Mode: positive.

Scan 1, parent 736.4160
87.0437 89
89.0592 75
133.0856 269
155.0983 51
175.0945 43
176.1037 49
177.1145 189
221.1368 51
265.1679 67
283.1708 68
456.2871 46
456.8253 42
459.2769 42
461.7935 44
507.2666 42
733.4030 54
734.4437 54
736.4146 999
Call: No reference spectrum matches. No confident formula. RT 3.8 min.

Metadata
Source: Homo sapiens
MS platform: maXis
Method: C18 reverse phase, ESI positive, maXis
Clinical group: healthy
Material: facial skin swab
Extract: ethanol-water 1:1
Project: Shiseido skin samples
Accession: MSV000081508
